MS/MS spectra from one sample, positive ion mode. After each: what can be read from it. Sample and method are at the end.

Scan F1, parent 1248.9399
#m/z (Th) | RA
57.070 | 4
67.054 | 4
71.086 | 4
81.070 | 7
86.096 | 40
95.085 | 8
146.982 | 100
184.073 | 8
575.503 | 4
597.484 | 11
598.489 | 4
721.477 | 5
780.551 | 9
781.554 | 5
Fragments with one fitting formula: 95.085 C7H11+, 86.096 C5H12N+, 81.070 C6H9+. Observed at 340 s.

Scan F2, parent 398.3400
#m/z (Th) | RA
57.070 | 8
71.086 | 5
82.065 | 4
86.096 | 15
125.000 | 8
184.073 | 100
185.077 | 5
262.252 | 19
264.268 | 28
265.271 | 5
Fragments with one fitting formula: 86.096 C5H12N+, 71.086 C5H11+, 57.070 C4H9+. Observed at 334 s.

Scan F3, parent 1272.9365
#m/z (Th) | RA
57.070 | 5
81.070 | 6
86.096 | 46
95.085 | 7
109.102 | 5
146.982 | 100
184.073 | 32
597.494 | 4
Fragments with one fitting formula: 95.085 C7H11+, 86.096 C5H12N+, 81.070 C6H9+, 57.070 C4H9+. Observed at 338 s.

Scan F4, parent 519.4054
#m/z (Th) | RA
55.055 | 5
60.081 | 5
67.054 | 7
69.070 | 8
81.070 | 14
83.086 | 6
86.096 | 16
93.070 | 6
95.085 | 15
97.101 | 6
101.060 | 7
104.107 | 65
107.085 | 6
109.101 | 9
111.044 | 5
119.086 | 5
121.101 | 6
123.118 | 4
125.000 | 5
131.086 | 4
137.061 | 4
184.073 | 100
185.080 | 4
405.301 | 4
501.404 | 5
Fragments with one fitting formula: 121.101 C9H13+, 109.101 C8H13+, 107.085 C8H11+, 104.107 C5H14NO+, 97.101 C7H13+, 95.085 C7H11+, 93.070 C7H9+, 86.096 C5H12N+, 83.086 C6H11+, 81.070 C6H9+, 69.070 C5H9+, 67.054 C5H7+. Often a marker: 104.107 (choline); isomers are possible. Observed at 334 s.

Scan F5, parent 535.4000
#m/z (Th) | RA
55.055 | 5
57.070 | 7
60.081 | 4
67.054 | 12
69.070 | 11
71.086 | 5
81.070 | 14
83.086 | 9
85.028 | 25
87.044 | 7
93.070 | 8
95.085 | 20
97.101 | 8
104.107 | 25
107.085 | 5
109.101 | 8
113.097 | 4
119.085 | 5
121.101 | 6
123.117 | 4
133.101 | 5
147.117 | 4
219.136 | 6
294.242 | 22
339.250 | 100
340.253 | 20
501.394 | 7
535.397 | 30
Fragments with one fitting formula: 133.101 C10H13+, 121.101 C9H13+, 109.101 C8H13+, 104.107 C5H14NO+, 97.101 C7H13+, 95.085 C7H11+, 93.070 C7H9+, 87.044 C4H7O2+, 85.028 C4H5O2+, 83.086 C6H11+, 81.070 C6H9+, 71.086 C5H11+, 69.070 C5H9+, 67.054 C5H7+, 57.070 C4H9+, 55.055 C4H7+. Often a marker: 104.107 (choline), 85.028 (the acylcarnitine marker); isomers are possible. Observed at 335 s.

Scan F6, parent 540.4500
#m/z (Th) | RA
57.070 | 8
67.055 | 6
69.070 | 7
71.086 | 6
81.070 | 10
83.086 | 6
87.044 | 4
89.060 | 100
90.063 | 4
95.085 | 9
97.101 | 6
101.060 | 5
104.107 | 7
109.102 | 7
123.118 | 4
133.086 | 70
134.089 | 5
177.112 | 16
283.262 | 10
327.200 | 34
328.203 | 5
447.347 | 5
Best ion formula, uncertain: C28H62NO8+. This scan alone may not settle the call. (p = 0.70). Observed at 337 s.
Annotated peaks: 57.070 = C4H9+; 67.055 = C5H7+; 69.070 = C5H9+; 71.086 = C5H11+; 81.070 = C6H9+; 83.086 = C6H11+; 87.044 = C4H7O2+; 95.085 = C7H11+; 97.101 = C7H13+; 101.060 = C5H9O2+; 283.262 = C18H35O2+; 327.200 = C14H31O8+
Possible structures for C28H58O8 [M+NH4]+ (probability): CCCCCCCCCCCCCCOCCOCCOCCOCCOCCOCCOCCO (0.31); other (0.69)

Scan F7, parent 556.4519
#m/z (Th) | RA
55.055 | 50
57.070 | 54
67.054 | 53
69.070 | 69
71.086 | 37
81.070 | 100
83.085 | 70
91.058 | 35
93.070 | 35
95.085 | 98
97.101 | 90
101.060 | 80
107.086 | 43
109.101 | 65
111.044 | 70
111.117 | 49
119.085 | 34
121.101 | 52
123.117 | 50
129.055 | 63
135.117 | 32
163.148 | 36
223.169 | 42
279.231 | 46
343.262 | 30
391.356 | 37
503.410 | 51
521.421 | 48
Best ion formula, uncertain: C32H62NO6+. (p = 0.75). Observed at 339 s.
Annotated peaks: 55.055 = C4H7+; 57.070 = C4H9+; 67.054 = C5H7+; 69.070 = C5H9+; 71.086 = C5H11+; 81.070 = C6H9+; 83.085 = C6H11+; 93.070 = C7H9+; 95.085 = C7H11+; 97.101 = C7H13+; 101.060 = C5H9O2+; 107.086 = C8H11+; 109.101 = C8H13+; 111.044 = C6H7O2+; 111.117 = C8H15+; 119.085 = C9H11+; 121.101 = C9H13+; 123.117 = C9H15+; 129.055 = C6H9O3+; 135.117 = C10H15+; 163.148 = C12H19+; 223.169 = C14H23O2+; 279.231 = C18H31O2+; 391.356 = C26H47O2+ (loss of C6H15NO4); 503.410 = C32H55O4+ (loss of 2 H2O + NH3); 521.421 = C32H57O5+ (loss of H2O + NH3)

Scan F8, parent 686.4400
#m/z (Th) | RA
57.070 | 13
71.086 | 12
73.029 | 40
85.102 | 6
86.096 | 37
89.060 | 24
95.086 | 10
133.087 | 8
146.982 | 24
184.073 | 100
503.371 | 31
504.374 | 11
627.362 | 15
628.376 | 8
A weak lead: PS 30:2, C36H66NO10P, [M+H-H2O]+. (p = 0.59). Observed at 337 s.
Annotated peaks: 57.070 = C4H9+; 71.086 = C5H11+; 73.029 = C3H5O2+; 85.102 = C6H13+; 86.096 = C5H12N+; 95.086 = C7H11+; 184.073 = C5H15NO4P+; 503.371 = C31H51O5+ (loss of C5H14NO4P); 627.362 = C33H56O9P+ (loss of C3H9N)

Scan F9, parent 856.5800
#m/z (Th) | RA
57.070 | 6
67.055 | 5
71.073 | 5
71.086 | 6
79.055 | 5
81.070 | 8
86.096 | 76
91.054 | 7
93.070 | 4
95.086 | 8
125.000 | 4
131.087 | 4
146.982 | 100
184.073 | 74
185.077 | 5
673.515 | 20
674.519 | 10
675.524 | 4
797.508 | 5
Likely formula C48H84NO8P ([M+Na]+, ion C48H84NNaO8P+). Likely class: Glycerophospholipids. (p = 0.89). Observed at 335 s.
Annotated peaks: 57.070 = C4H9+; 67.055 = C5H7+; 71.086 = C5H11+; 79.055 = C6H7+; 81.070 = C6H9+; 86.096 = C5H12N+; 91.054 = C7H7+; 93.070 = C7H9+; 95.086 = C7H11+; 146.982 = C2H5NaO4P+; 797.508 = C45H75NaO8P+ (loss of C3H9N)

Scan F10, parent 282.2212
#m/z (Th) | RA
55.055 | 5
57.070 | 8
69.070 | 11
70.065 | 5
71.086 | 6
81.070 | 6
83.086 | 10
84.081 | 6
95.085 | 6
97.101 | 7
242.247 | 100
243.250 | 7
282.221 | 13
Best ion formula, uncertain: C20H28N+. This spectrum alone may not be enough to confirm it. Much of the strong signal is not assigned to this ion. Observed at 340 s.

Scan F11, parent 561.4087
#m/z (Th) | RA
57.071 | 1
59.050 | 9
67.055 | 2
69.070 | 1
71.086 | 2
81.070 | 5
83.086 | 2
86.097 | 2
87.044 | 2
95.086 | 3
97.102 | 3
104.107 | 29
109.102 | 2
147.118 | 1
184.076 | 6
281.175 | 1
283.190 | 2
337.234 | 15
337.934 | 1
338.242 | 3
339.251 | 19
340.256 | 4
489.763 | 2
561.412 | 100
Best ion formula, uncertain: C32H58NaO6+. This scan alone may not settle the call. (p = 0.61). Observed at 338 s.
Annotated peaks: 57.071 = C4H9+; 59.050 = C3H7O+; 67.055 = C5H7+; 69.070 = C5H9+; 71.086 = C5H11+; 81.070 = C6H9+; 83.086 = C6H11+; 87.044 = C4H7O2+; 95.086 = C7H11+; 97.102 = C7H13+; 109.102 = C8H13+; 281.175 = C16H25O4+; 337.234 = C18H34NaO4+; 339.251 = C18H36NaO4+; 561.412 = precursor

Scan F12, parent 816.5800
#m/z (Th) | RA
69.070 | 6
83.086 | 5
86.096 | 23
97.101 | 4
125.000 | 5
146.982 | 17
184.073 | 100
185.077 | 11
Fragments with one fitting formula: 86.096 C5H12N+, 83.086 C6H11+, 69.070 C5H9+. Observed at 336 s.

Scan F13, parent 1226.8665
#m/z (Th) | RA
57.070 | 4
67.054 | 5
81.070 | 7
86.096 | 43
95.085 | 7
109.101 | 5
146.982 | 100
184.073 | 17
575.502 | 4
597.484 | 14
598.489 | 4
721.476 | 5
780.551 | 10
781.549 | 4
Fragments with one fitting formula: 95.085 C7H11+, 86.096 C5H12N+, 81.070 C6H9+. Observed at 338 s.

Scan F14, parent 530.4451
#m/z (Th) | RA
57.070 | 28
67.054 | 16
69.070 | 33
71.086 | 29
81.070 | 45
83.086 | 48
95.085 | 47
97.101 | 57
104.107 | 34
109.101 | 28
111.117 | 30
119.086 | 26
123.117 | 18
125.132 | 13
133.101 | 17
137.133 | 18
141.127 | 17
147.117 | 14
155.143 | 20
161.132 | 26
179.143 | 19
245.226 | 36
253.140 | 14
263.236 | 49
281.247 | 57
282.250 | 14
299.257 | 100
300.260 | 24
Fragments with one fitting formula: 161.132 C12H17+, 147.117 C11H15+, 137.133 C10H17+, 133.101 C10H13+, 125.132 C9H17+, 123.117 C9H15+, 119.086 C9H11+, 111.117 C8H15+, 109.101 C8H13+, 104.107 C5H14NO+, 97.101 C7H13+, 95.085 C7H11+, 83.086 C6H11+, 81.070 C6H9+, 71.086 C5H11+, 69.070 C5H9+, 67.054 C5H7+, 57.070 C4H9+. Often a marker: 104.107 (choline); isomers are possible. Observed at 335 s.

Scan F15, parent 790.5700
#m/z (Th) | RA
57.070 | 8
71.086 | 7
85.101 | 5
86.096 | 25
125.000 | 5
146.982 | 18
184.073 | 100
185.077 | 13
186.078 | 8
Best ion formula, uncertain: C44H82NNaO7P+. Likely class: Glycerophospholipids. (p = 0.56). Observed at 336 s.
Annotated peaks: 57.070 = C4H9+; 71.086 = C5H11+; 85.101 = C6H13+; 86.096 = C5H12N+; 146.982 = C2H5NaO4P+

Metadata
Species: Homo sapiens
MS platform: Q Exactive
Preparation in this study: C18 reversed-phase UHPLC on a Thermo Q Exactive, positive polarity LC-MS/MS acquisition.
Sample: material: blood plasma; method: C18 RP-UHPLC, positive mode, Q Exactive
Study: ONR HumanStudy
MassIVE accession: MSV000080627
